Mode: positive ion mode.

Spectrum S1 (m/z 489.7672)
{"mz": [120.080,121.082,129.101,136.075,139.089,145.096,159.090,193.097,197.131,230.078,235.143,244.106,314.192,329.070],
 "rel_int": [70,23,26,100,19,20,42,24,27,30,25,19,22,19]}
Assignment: Small ions: 159.090 C10H11N2+, 145.096 C6H13N2O2+, 120.080 C8H10N+. Possible markers: 159.090 (tryptophan immonium), 120.080 (phenylalanine immonium). Eluted at 224 s.

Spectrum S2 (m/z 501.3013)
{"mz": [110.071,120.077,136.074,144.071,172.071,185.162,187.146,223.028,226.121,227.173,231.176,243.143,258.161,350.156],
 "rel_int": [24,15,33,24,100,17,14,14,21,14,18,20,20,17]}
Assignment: No annotation. Eluted at 205 s.

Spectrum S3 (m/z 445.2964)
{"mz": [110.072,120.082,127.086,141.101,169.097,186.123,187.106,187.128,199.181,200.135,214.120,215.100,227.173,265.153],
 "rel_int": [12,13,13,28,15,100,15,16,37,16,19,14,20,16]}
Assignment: Unassigned. Eluted at 204 s.

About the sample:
Listed for the study as a whole: Homo sapiens, Rattus norvegicus
Mass spectrometer: maXis
Preparation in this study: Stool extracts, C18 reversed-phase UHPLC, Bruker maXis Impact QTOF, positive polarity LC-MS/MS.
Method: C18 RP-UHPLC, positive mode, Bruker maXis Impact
Material: stool
Dataset: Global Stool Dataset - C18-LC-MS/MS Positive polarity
Keywords: Stool
MassIVE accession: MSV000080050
